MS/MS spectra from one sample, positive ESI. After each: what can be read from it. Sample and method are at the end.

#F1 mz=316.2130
Large, over 30%	102.0926 [C5H12NO+]; 159.0670; 216.1228 [C10H18NO4+]
Medium, 5 to 30%	81.0704 [C6H9+]; 84.0826; 95.0881; 97.0654 [C6H9O+]; 102.9546; 115.0400 [C5H7O3+]; 123.1186; 128.1073 [C7H14NO+]; 148.9720; 149.0612 [C9H9O2+]; 164.9877; 176.0924 [C7H14NO4+]; 194.9695; 217.1249; 316.2140 [precursor]
Interpretation: [M+H]+ of C16H29NO5; a weak lead is COC(=O)CCC(=O)OCCN1C(C)(C)CC(O)CC1(C)C or something close to it. Confidence 0.52. Eluted at 0.3 min.
Chance of each structure for C16H29NO5 [M+H]+: COC(=O)CCC(=O)OCCN1C(C)(C)CC(O)CC1(C)C: 0.40 | C=C(CC(=O)OC)OOCCN1C(C)(C)CC(O)CC1(C)C: 0.03 | none of these: 0.57

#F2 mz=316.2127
Large, over 30%	149.0592 [C9H9O2+]; 159.0645; 216.1251 [C10H18NO4+]
Medium, 5 to 30%	84.0805 [C5H10N+]; 99.0462; 102.0911 [C5H12NO+]; 105.0300; 115.0386 [C5H7O3+]; 123.0803 [C8H11O+]; 123.1164 [C9H15+]; 126.0547 [C6H8NO2+]; 144.0638; 176.0899; 217.1245; 316.2104 [precursor]
Interpretation: [M+H]+ of C16H29NO5; a weak lead is COC(=O)CCC(=O)OCCN1C(C)(C)CC(O)CC1(C)C or something close to it. Confidence 0.52. Eluted at 1.5 min.
Chance of each structure for C16H29NO5 [M+H]+: COC(=O)CCC(=O)OCCN1C(C)(C)CC(O)CC1(C)C: 0.41 | C=C(CC(=O)OC)OOCCN1C(C)(C)CC(O)CC1(C)C: 0.07 | COC(=O)CCC(=O)OCCN1C(C)(C)CCC(O)C1(C)C: 0.05 | none of these: 0.47

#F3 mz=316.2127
Large, over 30%	159.0650 [C7H11O4+]; 216.1226 [C10H18NO4+]
Medium, 5 to 30%	85.0677; 95.0883; 99.0431; 102.0902; 105.0324; 107.0876; 115.0379; 123.0819; 123.1174 [C9H15+]; 135.0784; 144.0664 [C6H10NO3+]; 149.0611 [C9H9O2+]; 176.0921 [C7H14NO4+]; 217.1250; 316.2148 [precursor]
Small, up to 5%	84.0815 [C5H10N+]
Interpretation: [M+H]+ of C16H29NO5; best candidate, uncertain: COC(=O)CCC(=O)OCCN1C(C)(C)CC(O)CC1(C)C. Confidence 0.50. Eluted at 1.5 min.
Chance of each structure for C16H29NO5 [M+H]+: COC(=O)CCC(=O)OCCN1C(C)(C)CC(O)CC1(C)C: 0.50 | C=C(CC(=O)OC)OOCCN1C(C)(C)CC(O)CC1(C)C: 0.06 | COC(=O)CCC(=O)OCCN1C(C)(C)CCC(O)C1(C)C: 0.03 | none of these: 0.41

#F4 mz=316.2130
Large, over 30%	159.0661 [C7H11O4+]; 216.1235 [C10H18NO4+]
Medium, 5 to 30%	85.0652 [C5H9O+]; 99.0448 [C5H7O2+]; 102.0929; 105.0334 [C7H5O+]; 115.0404 [C5H7O3+]; 149.0605 [C9H9O2+]; 176.0931 [C7H14NO4+]; 316.2135 [precursor]
Small, up to 5%	84.0824; 107.0485; 144.0654; 160.0681; 184.1732; 217.1279
Interpretation: [M+H]+ of C16H29NO5; best candidate, uncertain: COC(=O)CCC(=O)OCCN1C(C)(C)CC(O)CC1(C)C. Confidence 0.51. Eluted at 1.6 min.
Chance of each structure for C16H29NO5 [M+H]+: COC(=O)CCC(=O)OCCN1C(C)(C)CC(O)CC1(C)C: 0.51 | C=C(CC(=O)OC)OOCCN1C(C)(C)CC(O)CC1(C)C: 0.06 | COC(=O)CCC(=O)OCCN1C(C)(C)CCC(O)C1(C)C: 0.03 | none of these: 0.40

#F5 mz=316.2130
Large, over 30%	102.0917 [C5H12NO+]
Medium, 5 to 30%	81.0706 [C6H9+]; 95.0883; 97.0651 [C6H9O+]; 105.0321; 115.0402 [C5H7O3+]; 123.1154; 128.1076 [C7H14NO+]; 149.0626; 150.0648; 169.0871 [C9H13O3+]; 316.2164 [precursor]
Small, up to 5%	84.0790
Interpretation: Likely formula C16H29NO5 ([M+H]+, ion C16H30NO5+). Confidence 0.89. Eluted at 2.2 min.
Chance of each structure for C16H29NO5 [M+H]+: COC(=O)CCC(=O)OCCN1C(C)(C)CC(O)CC1(C)C: 0.21 | COC(=O)CCC(=O)OC1CC(C)(C)N(CCO)C(C)(C)C1 (in silico): 0.06 | none of these: 0.73

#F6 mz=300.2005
Large, over 30%	123.1172 [C9H15+]; 143.0948; 145.0504 [C6H9O4+]; 159.0653 [C7H11O4+]; 202.1080 [C9H16NO4+]; 216.1241 [C10H18NO4+]; 245.1506
Medium, 5 to 30%	84.0807; 85.0648 [C5H9O+]; 99.0447 [C5H7O2+]; 102.0907; 115.0401 [C5H7O3+]; 140.1451; 162.0773 [C6H12NO4+]; 203.1118; 217.1276; 227.1374; 228.1223
Interpretation: Tentative composition C12H30NO7+. The call may need more than this one scan. Confidence 0.65. Eluted at 2.6 min.

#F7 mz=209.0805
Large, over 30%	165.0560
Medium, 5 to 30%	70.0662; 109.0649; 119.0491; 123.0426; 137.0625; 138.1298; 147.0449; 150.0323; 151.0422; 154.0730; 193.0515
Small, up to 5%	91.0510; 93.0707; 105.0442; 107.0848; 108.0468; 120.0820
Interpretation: Candidate ion formulas, none certain: C11H13O4+ 0.81. Under C11H13O4+: main product ions: 193.0515 C10H9O4+, 165.0560 C9H9O3+, 147.0449 C9H7O2+, 119.0491 C8H7O+, 109.0649 C7H9O+, 107.0848 C8H11+, 93.0707 C7H9+. Eluted at 2.6 min.

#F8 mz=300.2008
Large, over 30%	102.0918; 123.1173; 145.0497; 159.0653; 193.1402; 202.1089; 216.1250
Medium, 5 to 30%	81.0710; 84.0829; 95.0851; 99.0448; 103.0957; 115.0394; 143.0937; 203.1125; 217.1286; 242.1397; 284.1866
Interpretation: Likely magnesium adduct ion: MgC12H31NO4Na+. Confidence 0.56. Eluted at 2.6 min.

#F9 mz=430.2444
Large, over 30%	216.1232 [C10H18NO4+]
Medium, 5 to 30%	99.0446 [C5H7O2+]; 115.0401 [C5H7O3+ from *C(=O)CCC(=O)OC]; 123.1174 [C9H15+]; 159.0659 [C7H11O4+ from *CCOC(=O)CCC(=O)OC]; 213.0914 [C14H13O2+]; 217.1266; 241.0858; 267.0992; 293.0815; 295.0974; 311.0958; 380.1516; 398.1620; 430.2470 [precursor]
Small, up to 5%	160.0679; 185.0936; 190.0510 [C10H8NO3+]
Interpretation: [M+H]+ of C21H35NO8, probably COC(=O)CCC(=O)OCCN1C(C)(C)CC(OC(=O)CCC(=O)OC)CC1(C)C. Confidence 0.73. Eluted at 2.8 min.
Chance of each structure for C21H35NO8 [M+H]+: COC(=O)CCC(=O)OCCN1C(C)(C)CC(OC(=O)CCC(=O)OC)CC1(C)C: 0.73 | none of these: 0.27

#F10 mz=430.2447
Large, over 30%	159.0658 [C7H11O4+ from *CCOC(=O)CCC(=O)OC]; 216.1240 [C10H18NO4+]
Medium, 5 to 30%	84.0820 [C5H10N+ tetrahydropyridinium (piperidine type)]; 102.0895; 115.0389 [C5H7O3+ from *C(=O)CCC(=O)OC]; 123.1170 [C9H15+]; 124.1196; 213.0915 [C14H13O2+]; 217.1288; 242.1380 [C12H20NO4+]; 257.0883; 295.1009; 311.0922; 326.1058; 430.2454 [precursor]
Small, up to 5%	107.0529; 177.0549 [C10H9O3+]; 291.1373
Interpretation: [M+H]+ of C21H35NO8, probably COC(=O)CCC(=O)OCCN1C(C)(C)CC(OC(=O)CCC(=O)OC)CC1(C)C. Confidence 0.75. Eluted at 2.8 min.
Chance of each structure for C21H35NO8 [M+H]+: COC(=O)CCC(=O)OCCN1C(C)(C)CC(OC(=O)CCC(=O)OC)CC1(C)C: 0.75 | none of these: 0.25

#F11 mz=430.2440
Large, over 30%	159.0656 [C7H11O4+ from *CCOC(=O)CCC(=O)OC]; 216.1234 [C10H18NO4+]
Medium, 5 to 30%	84.0806 [C5H10N+ tetrahydropyridinium (piperidine type)]; 99.0447 [C5H7O2+]; 102.0917 [C5H12NO+]; 115.0393 [C5H7O3+ from *C(=O)CCC(=O)OC]; 123.1168 [C9H15+]; 124.1206; 160.0717; 176.0946; 217.1289; 241.0868; 242.1416; 311.0932; 313.0739; 395.1076; 430.2455 [precursor]
Small, up to 5%	298.0769
Interpretation: [M+H]+ of C21H35NO8, probably COC(=O)CCC(=O)OCCN1C(C)(C)CC(OC(=O)CCC(=O)OC)CC1(C)C. Confidence 0.76. Eluted at 2.9 min.
Chance of each structure for C21H35NO8 [M+H]+: COC(=O)CCC(=O)OCCN1C(C)(C)CC(OC(=O)CCC(=O)OC)CC1(C)C: 0.76 | none of these: 0.24

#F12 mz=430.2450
Large, over 30%	216.1241 [C10H18NO4+]
Medium, 5 to 30%	102.0919 [C5H12NO+]; 115.0393 [C5H7O3+ from *C(=O)CCC(=O)OC]; 123.1177 [C9H15+]; 159.0659 [C7H11O4+ from *CCOC(=O)CCC(=O)OC]; 217.1279; 242.1389 [C12H20NO4+]; 430.2444 [precursor]
Small, up to 5%	81.0710; 84.0806; 95.0867; 99.0456; 124.1215; 160.0686; 176.0922 [C7H14NO4+]; 295.0961; 298.2050
Interpretation: [M+H]+ of C21H35NO8, probably COC(=O)CCC(=O)OCCN1C(C)(C)CC(OC(=O)CCC(=O)OC)CC1(C)C. Confidence 0.78. Eluted at 2.9 min.
Chance of each structure for C21H35NO8 [M+H]+: COC(=O)CCC(=O)OCCN1C(C)(C)CC(OC(=O)CCC(=O)OC)CC1(C)C: 0.78 | none of these: 0.22

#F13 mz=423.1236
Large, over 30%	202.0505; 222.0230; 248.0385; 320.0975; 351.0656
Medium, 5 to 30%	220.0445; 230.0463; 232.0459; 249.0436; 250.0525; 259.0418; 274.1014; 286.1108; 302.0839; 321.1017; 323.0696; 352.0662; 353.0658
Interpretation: Precursor loses C8H13NO5 to 220.0445. Candidate ion formulas, none certain: C19H23N2O7S+ 0.13. Eluted at 2.9 min.

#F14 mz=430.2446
Large, over 30%	216.1243 [C10H18NO4+]
Medium, 5 to 30%	99.0447 [C5H7O2+]; 102.0924 [C5H12NO+]; 115.0395 [C5H7O3+ from *C(=O)CCC(=O)OC]; 123.1173 [C9H15+]; 159.0657 [C7H11O4+ from *CCOC(=O)CCC(=O)OC]; 217.1266; 242.1387 [C12H20NO4+]; 430.2430 [precursor]
Small, up to 5%	81.0717; 84.0805; 124.1197; 126.0566; 144.0656; 160.0699; 176.0956; 218.1280
Interpretation: [M+H]+ of C21H35NO8, probably COC(=O)CCC(=O)OCCN1C(C)(C)CC(OC(=O)CCC(=O)OC)CC1(C)C. Confidence 0.78. Eluted at 3.0 min.
Chance of each structure for C21H35NO8 [M+H]+: COC(=O)CCC(=O)OCCN1C(C)(C)CC(OC(=O)CCC(=O)OC)CC1(C)C: 0.78 | none of these: 0.22

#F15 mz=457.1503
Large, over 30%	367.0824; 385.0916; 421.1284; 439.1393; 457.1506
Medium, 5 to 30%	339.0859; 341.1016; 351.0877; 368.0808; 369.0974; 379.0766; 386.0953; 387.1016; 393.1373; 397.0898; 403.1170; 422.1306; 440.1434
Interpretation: Precursor loses H2O to 439.1393, 2 H2O to 421.1284. Eluted at 3.2 min.

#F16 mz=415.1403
Large, over 30%	343.0817 [C18H15O7+]; 379.1182 [C22H19O6+]; 397.1303 [C22H21O7+]; 415.1408 [precursor]
Medium, 5 to 30%	209.0798; 255.1239; 297.0759 [C17H13O5+]; 299.0937 [C17H15O5+]; 301.0652; 309.0804; 315.0900; 325.0726 [C18H13O6+]; 326.0757; 327.0865 [C18H15O6+]; 337.0716 [C19H13O6+]; 344.0878 [C18H16O7+•]; 345.0969 [C18H17O7+]; 398.1384 [C22H22O7+•]
Interpretation: Likely formula C22H22O8 ([M+H]+, ion C22H23O8+). Confidence 0.79. Eluted at 3.3 min.

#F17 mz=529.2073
Large, over 30%	383.1139 [C21H19O7+]; 413.1251 [C22H21O8+]; 437.1609 [C25H25O7+]; 455.1710 [C25H27O8+]; 473.1803 [C25H29O9+]
Medium, 5 to 30%	349.1115; 365.1040 [C21H17O6+]; 367.1216; 384.1195; 385.1276 [C21H21O7+]; 395.1152 [C22H19O7+]; 401.1270 [C21H21O8+]; 409.1651 [C24H25O6+]; 419.1539; 438.1666; 456.1748; 511.1921; 529.2081 [precursor]
Interpretation: Tentative composition C28H33O10+. This scan alone may not settle the call. Confidence 0.73. Eluted at 3.4 min.

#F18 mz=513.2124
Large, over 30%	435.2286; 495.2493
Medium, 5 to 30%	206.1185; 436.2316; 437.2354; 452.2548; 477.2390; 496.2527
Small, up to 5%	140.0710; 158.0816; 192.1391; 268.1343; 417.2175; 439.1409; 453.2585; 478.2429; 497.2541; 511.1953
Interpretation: Tentative composition C28H33O9+. This scan alone may not settle the call. Some main peaks are unassigned, so the spectrum may be mixed. Eluted at 3.4 min.

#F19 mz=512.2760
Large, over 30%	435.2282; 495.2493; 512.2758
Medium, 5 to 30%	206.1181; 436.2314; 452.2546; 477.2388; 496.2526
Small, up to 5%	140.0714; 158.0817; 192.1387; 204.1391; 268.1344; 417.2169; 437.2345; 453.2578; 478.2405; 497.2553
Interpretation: Precursor loses NH3 to 495.2493. Candidate ion formulas, none certain: C29H36F2N3O3+ 0.20; C30H40FNO3P+ 0.14. Eluted at 3.4 min.

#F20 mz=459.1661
Large, over 30%	151.0398 [C8H7O3+]; 413.1611 [C23H25O7+]; 441.1557 [C24H25O8+]
Medium, 5 to 30%	219.0672 [C12H11O4+]; 285.0771 [C16H13O5+]; 323.0906 [C19H15O5+]; 341.1018 [C19H17O6+]; 351.0831; 353.1025 [C20H17O6+]; 367.1158; 369.0968 [C20H17O7+]; 370.0987; 395.1513 [C23H23O6+]; 405.1348 [C24H21O6+]; 414.1616; 423.1439 [C24H23O7+]; 424.1447; 442.1576
Interpretation: Likely formula C24H26O9 ([M+H]+, ion C24H27O9+). Confidence 0.72. Eluted at 3.5 min.

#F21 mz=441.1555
Large, over 30%	369.0975 [C20H17O7+]; 423.1467 [C24H23O7+]; 441.1567 [precursor]
Medium, 5 to 30%	125.0596 [C7H9O2+]; 323.0919 [C19H15O5+]; 351.0865 [C20H15O6+]; 353.1048 [C20H17O6+]; 363.0854 [C21H15O6+]; 370.1006; 371.1180; 377.1419 [C23H21O5+]; 380.0922 [C21H16O7+•]; 381.0969 [C21H17O7+]; 395.1473; 405.1357 [C24H21O6+]; 424.1472; 439.1403; 439.2274
Interpretation: Tentative composition C24H25O8+. Confidence 0.80. Eluted at 3.5 min.

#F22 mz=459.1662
Large, over 30%	369.0978 [C20H17O7+]; 441.1555 [C24H25O8+]
Medium, 5 to 30%	341.1018 [C19H17O6+]; 351.0868; 353.1001; 370.1021; 405.1340 [C24H21O6+]; 413.1618 [C23H25O7+]; 423.1447 [C24H23O7+]; 424.1440; 442.1597; 443.1607
Small, up to 5%	151.0412; 325.0743; 363.0859; 367.1181 [C21H19O6+]; 385.1291 [C21H21O7+]; 414.1642
Interpretation: Likely formula C24H26O9 ([M+H]+, ion C24H27O9+). Confidence 0.73. Eluted at 3.5 min.

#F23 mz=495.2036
Large, over 30%	177.0542 [C10H9O3+]; 335.0940 [C21H11N4O+]; 351.0913; 353.1034 [C21H13N4O2+]; 405.1335 [C25H17N4O2+]; 407.1513 [C25H19N4O2+]; 421.1309 [C25H17N4O3+]; 423.1443 [C25H19N4O3+]; 425.1619 [C25H21N4O3+]
Medium, 5 to 30%	267.1217 [C12H17N3O4+•]; 389.1447 [C27H19NO2+•]; 406.1390; 408.1540; 422.1326; 424.1494; 459.1932; 479.2035; 493.1915
Interpretation: Likely formula C29H26N4O4 ([M+H]+, ion C29H27N4O4+). This scan alone may not settle the call. Confidence 0.72. Eluted at 3.6 min.

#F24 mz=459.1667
Large, over 30%	441.1556 [C24H25O8+]
Medium, 5 to 30%	183.0921; 211.0877; 230.0930; 351.0876; 369.0983 [C20H17O7+]; 370.1022; 385.1286 [C21H21O7+]; 405.1339 [C24H21O6+]; 423.1444 [C24H23O7+]; 424.1488; 442.1580
Small, up to 5%	212.0890; 341.1020 [C19H17O6+]; 353.1013 [C20H17O6+]; 363.0878 [C21H15O6+]; 367.1211 [C21H19O6+]; 381.0987 [C21H17O7+]
Interpretation: Likely formula C24H26O9 ([M+H]+, ion C24H27O9+). Confidence 0.71. Eluted at 3.6 min.

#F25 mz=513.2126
Large, over 30%	365.1024 [C21H17O6+]; 383.1117 [C21H19O7+]; 393.1340 [C23H21O6+]; 421.1290; 423.1435 [C24H23O7+]; 439.1400 [C24H23O8+]; 440.1457; 465.1929 [C27H29O7+]; 475.1778; 493.1867; 511.1968
Medium, 5 to 30%	351.0891 [C20H15O6+]; 379.1173 [C22H19O6+]; 405.1346; 422.1335; 455.1708 [C25H27O8+]; 494.1893; 495.1997 [C28H31O8+]
Interpretation: Tentative composition C28H33O9+. Confidence 0.76. Eluted at 3.6 min.

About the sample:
Species: ChrysosporiumMerdarium
Acquired on: impact HD
Preparation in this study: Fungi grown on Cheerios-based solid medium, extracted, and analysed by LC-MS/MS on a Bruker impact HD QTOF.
This injection: medium: Cheerios-based medium; material: fungal culture extract
Study: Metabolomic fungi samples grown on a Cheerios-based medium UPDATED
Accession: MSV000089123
